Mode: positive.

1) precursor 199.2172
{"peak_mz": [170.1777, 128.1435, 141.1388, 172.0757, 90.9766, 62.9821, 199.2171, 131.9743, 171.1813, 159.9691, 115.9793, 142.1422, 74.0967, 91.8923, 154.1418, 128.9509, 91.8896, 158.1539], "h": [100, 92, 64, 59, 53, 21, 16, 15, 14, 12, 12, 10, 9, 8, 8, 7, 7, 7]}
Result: By mass alone: 141.1388 C8H17N2+, 128.1435 C8H18N+, 74.0967 C4H12N+. Tentative formulas, best first: C12H27N2+ 0.13. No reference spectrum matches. Elutes at 6.6 min.

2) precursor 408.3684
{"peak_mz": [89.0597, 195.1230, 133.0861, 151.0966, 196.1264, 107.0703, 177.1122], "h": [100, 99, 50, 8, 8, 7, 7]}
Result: [M+NH4]+ of C22H46O5; a weak lead is 2-[2-[2-(2-tetradecoxyethoxy)ethoxy]ethoxy]ethanol, CCCCCCCCCCCCCCOCCOCCOCCOCCO or something close to it. Likely class: Organooxygen compounds. Confidence 0.64. Elutes at 6.6 min.
Assigned peaks: 195.1230: C8H19O5+; 151.0966: C6H15O4+; 107.0703: C4H11O3+
Possible structures for C22H46O5 [M+NH4]+ (probability): 2-[2-[2-(2-tetradecoxyethoxy)ethoxy]ethoxy]ethanol, CCCCCCCCCCCCCCOCCOCCOCCOCCO: 0.64; none of these: 0.36

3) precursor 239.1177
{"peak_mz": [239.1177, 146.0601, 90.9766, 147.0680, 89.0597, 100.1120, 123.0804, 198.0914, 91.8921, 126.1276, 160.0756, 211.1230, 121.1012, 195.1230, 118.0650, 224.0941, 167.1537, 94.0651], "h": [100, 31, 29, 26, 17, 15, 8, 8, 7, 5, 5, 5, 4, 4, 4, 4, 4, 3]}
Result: Likely formula C15H14N2O ([M+H]+, ion C15H15N2O+). This scan alone may not settle the call. Confidence 0.86. Elutes at 6.6 min.
Assigned peaks: 239.1177: C15H15N2O+ precursor; 224.0941: C14H12N2O+•; 211.1230: C14H15N2+ loss of CO; 198.0914: C13H12NO+ loss of C2H3N; 160.0756: C10H10NO+ loss of C5H5N; 147.0680: C9H9NO+•; 146.0601: C9H8NO+ loss of C6H7N; 123.0804: C8H11O+; 118.0650: C8H8N+; 94.0651: C6H8N+
Possible structures for C15H14N2O [M+H]+ (probability): 1-methyl-3-(pyridin-4-ylmethyl)-3H-indol-2-one, CN1C(=O)C(Cc2ccncc2)c2ccccc21: 0.09; 1-methyl-3-(pyridin-3-ylmethyl)-3H-indol-2-one, CN1C(=O)C(Cc2cccnc2)c2ccccc21: 0.03; none of these: 0.88

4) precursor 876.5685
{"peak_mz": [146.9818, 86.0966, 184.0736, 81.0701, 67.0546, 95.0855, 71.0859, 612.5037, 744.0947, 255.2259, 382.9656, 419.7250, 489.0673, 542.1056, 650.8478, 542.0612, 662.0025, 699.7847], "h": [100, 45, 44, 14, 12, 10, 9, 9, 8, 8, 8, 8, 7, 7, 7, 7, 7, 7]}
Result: By mass alone: 95.0855 C7H11+, 86.0966 C5H12N+, 81.0701 C6H9+, 71.0859 C5H11+, 67.0546 C5H7+. No formula scored well. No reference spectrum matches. Elutes at 6.6 min.

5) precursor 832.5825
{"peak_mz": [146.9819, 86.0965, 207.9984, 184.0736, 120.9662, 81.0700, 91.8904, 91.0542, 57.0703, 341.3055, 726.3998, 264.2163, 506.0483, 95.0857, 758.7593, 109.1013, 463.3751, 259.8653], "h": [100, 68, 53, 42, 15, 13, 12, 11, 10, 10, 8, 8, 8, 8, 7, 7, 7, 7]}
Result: The ion is C48H83NO8P+. This scan alone may not settle the call. Elutes at 6.6 min.

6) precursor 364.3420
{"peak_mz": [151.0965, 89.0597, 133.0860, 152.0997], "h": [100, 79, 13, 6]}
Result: [M+NH4]+ of C20H42O4; a weak lead is 2-[2-(2-tetradecoxyethoxy)ethoxy]ethanol, CCCCCCCCCCCCCCOCCOCCOCCO or something close to it. Likely class: Organooxygen compounds. Confidence 0.59. Elutes at 6.6 min.
Assigned peaks: 151.0965: C6H15O4+
Possible structures for C20H42O4 [M+NH4]+ (probability): 2-[2-(2-tetradecoxyethoxy)ethoxy]ethanol, CCCCCCCCCCCCCCOCCOCCOCCO: 0.59; none of these: 0.41

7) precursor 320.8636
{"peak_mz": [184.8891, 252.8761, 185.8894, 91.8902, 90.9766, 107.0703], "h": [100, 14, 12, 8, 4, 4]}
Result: Likely inorganic or metal-containing ion. Confidence 0.80. Elutes at 6.6 min.

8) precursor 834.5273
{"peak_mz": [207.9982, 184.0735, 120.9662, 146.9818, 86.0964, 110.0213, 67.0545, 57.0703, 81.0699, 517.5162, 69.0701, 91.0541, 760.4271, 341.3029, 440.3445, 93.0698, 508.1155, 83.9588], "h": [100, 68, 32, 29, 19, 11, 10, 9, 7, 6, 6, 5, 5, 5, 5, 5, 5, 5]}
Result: Likely formula C44H78NO10P ([M+Na]+, ion C44H78NNaO10P+). Likely class: Glycerophospholipids. Confidence 0.80. Elutes at 6.6 min.
Assigned peaks: 207.9982: C3H8NNaO6P+; 146.9818: C2H5NaO4P+; 110.0213: C3H5NNaO2+; 93.0698: C7H9+; 91.0541: C7H7+; 86.0964: C5H12N+; 81.0699: C6H9+; 69.0701: C5H9+; 67.0545: C5H7+; 57.0703: C4H9+

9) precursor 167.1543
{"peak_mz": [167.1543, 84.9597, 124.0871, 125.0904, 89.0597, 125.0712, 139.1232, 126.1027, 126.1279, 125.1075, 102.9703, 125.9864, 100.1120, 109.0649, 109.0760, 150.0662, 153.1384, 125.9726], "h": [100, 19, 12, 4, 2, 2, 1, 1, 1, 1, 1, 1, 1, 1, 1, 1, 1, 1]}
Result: Ion formula probably C10H19N2+. This spectrum alone may not be enough to confirm it. Elutes at 6.6 min.

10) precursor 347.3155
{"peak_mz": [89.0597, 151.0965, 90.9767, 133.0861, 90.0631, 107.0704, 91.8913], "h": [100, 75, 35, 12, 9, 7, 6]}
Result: [M+H]+ of C20H42O4; probably 2-[2-(2-tetradecoxyethoxy)ethoxy]ethanol, CCCCCCCCCCCCCCOCCOCCOCCO or a near isomer. Likely class: Organooxygen compounds. Confidence 0.73. Elutes at 6.6 min.
Assigned peaks: 151.0965: C6H15O4+; 107.0704: C4H11O3+
Possible structures for C20H42O4 [M+H]+ (probability): 2-[2-(2-tetradecoxyethoxy)ethoxy]ethanol, CCCCCCCCCCCCCCOCCOCCOCCO: 0.73; none of these: 0.27

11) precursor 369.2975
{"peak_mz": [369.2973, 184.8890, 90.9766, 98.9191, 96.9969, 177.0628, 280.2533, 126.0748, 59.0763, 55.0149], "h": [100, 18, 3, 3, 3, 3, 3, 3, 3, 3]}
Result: The ion is C20H42NaO4+. This ion alone may not settle the call. Elutes at 6.6 min.

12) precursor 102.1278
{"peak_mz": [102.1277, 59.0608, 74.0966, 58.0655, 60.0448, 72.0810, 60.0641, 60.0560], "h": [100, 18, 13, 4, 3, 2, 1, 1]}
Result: The ion is C6H16N+. Elutes at 6.7 min.

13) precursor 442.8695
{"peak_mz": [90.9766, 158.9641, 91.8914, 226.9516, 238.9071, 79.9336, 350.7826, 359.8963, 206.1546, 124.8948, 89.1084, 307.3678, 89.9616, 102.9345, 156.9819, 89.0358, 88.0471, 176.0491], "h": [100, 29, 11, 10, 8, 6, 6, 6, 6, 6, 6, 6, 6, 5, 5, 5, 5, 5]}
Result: Likely inorganic or metal-containing ion. Confidence 0.80. Elutes at 6.7 min.

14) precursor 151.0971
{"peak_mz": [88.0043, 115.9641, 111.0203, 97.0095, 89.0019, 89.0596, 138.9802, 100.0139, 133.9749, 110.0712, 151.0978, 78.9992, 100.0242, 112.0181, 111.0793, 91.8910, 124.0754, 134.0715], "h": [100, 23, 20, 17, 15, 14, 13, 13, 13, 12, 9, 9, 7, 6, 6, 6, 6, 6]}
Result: The ion is C6H15O4+. Much of the strong signal is not assigned to this ion. Elutes at 6.8 min.

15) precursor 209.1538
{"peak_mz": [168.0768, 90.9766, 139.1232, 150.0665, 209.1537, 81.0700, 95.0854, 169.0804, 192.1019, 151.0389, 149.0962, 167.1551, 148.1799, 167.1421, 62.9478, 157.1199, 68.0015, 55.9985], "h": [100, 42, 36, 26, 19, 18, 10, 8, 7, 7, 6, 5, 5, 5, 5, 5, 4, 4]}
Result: The ion is C13H21O2+. This scan alone may not settle the call. Much of the strong signal is not assigned to this ion. Elutes at 6.9 min.

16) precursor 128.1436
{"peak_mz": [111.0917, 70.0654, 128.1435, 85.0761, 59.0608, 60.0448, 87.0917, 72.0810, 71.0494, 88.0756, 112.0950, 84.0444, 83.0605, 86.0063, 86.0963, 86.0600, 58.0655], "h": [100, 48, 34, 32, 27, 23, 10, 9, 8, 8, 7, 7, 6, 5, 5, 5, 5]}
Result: Likely formula C8H17N ([M+H]+, ion C8H18N+). Much of the strong signal is not assigned to this ion. Elutes at 6.9 min.

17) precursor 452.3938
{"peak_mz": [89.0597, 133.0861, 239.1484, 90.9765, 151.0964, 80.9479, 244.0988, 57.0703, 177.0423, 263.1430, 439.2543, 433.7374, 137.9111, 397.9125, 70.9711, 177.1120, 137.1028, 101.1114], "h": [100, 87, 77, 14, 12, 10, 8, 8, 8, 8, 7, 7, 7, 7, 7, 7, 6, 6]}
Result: [M+NH4]+ of C24H50O6; probably CCCCCCCCCCCCCCOCCOCCOCCOCCOCCO or a near isomer. Likely class: Organooxygen compounds. Confidence 0.72. Elutes at 6.9 min.
Assigned peaks: 239.1484: C10H23O6+; 151.0964: C6H15O4+; 57.0703: C4H9+
Possible structures for C24H50O6 [M+NH4]+ (probability): CCCCCCCCCCCCCCOCCOCCOCCOCCOCCO: 0.72; none of these: 0.28

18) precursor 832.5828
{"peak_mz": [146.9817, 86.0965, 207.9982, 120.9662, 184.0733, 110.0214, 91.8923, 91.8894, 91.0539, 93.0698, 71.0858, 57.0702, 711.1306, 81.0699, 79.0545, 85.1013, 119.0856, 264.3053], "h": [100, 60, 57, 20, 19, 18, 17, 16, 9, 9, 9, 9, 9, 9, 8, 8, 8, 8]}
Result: A weak lead: PC 38:4, C46H84NO8P, [M+Na]+. Confidence 0.61. Elutes at 6.9 min.
Assigned peaks: 207.9982: C3H8NNaO6P+; 146.9817: C2H5NaO4P+; 119.0856: C9H11+; 110.0214: C3H5NNaO2+; 93.0698: C7H9+; 91.0539: C7H7+; 86.0965: C5H12N+; 85.1013: C6H13+; 81.0699: C6H9+; 79.0545: C6H7+; 71.0858: C5H11+; 57.0702: C4H9+

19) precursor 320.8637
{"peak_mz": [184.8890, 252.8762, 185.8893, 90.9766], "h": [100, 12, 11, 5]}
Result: Likely inorganic or metal-containing ion. Confidence 0.80. Elutes at 7.0 min.

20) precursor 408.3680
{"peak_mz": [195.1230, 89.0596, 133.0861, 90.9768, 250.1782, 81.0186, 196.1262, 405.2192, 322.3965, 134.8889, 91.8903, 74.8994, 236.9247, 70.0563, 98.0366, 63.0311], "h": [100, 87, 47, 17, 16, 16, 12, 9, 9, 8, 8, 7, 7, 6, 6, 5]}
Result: [M+NH4]+ of C22H46O5; a weak lead is 2-[2-[2-(2-tetradecoxyethoxy)ethoxy]ethoxy]ethanol, CCCCCCCCCCCCCCOCCOCCOCCOCCO or something close to it. Likely class: Organooxygen compounds. Confidence 0.58. Elutes at 7.0 min.
Assigned peaks: 195.1230: C8H19O5+; 81.0186: CH5O4+
Possible structures for C22H46O5 [M+NH4]+ (probability): 2-[2-[2-(2-tetradecoxyethoxy)ethoxy]ethoxy]ethanol, CCCCCCCCCCCCCCOCCOCCOCCOCCO: 0.58; none of these: 0.42

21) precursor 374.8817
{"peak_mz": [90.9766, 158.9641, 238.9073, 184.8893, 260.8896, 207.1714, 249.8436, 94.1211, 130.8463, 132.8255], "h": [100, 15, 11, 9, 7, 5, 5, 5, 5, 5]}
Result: Likely inorganic or metal-containing ion. Confidence 0.80. Elutes at 7.0 min.

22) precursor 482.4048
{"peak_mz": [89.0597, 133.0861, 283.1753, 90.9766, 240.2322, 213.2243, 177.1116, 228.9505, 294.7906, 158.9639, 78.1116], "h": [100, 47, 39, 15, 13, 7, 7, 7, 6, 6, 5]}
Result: Likely formula C25H52O7 ([M+NH4]+, ion C25H56NO7+). Likely class: Organooxygen compounds. Confidence 0.88. Elutes at 7.0 min.
Assigned peaks: 283.1753: C12H27O7+; 240.2322: C15H30NO+
Possible structures for C25H52O7 [M+NH4]+ (probability): CCCCCCCCCCCCCOCCOCCOCCOCCOCCOCCO: 0.23; CCCCCCCCCCCC(C)OCCOCCOCCOCCOCCOCCO (in silico): 0.09; none of these: 0.68

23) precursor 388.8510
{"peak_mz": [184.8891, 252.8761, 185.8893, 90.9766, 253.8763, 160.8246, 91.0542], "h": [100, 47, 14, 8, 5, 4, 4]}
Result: Likely inorganic or metal-containing ion. Confidence 0.80. Elutes at 7.0 min.

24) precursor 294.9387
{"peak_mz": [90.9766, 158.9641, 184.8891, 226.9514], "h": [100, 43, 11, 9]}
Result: Likely inorganic or metal-containing ion. Confidence 0.80. Elutes at 7.0 min.

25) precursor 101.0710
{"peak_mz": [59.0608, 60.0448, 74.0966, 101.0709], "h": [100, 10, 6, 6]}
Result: Likely formula C4H8N2O ([M+H]+, ion C4H9N2O+). Likely class: Carboxylic acids and derivatives. Confidence 0.82. Elutes at 7.1 min.
Assigned peaks: 101.0709: C4H9N2O+ precursor; 60.0448: C2H6NO+ loss of C2H3N; 59.0608: C2H7N2+ loss of C2H2O
Possible structures for C4H8N2O [M+H]+ (probability): N-(1-aminoethylidene)acetamide, CC(=O)N=C(C)N: 0.20; N-(methyliminomethyl)acetamide, CN=CNC(C)=O: 0.05; none of these: 0.75

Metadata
Organism: Mus sp.
Instrument: Q Exactive
Run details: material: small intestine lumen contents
Title: Mice GI lumen contents
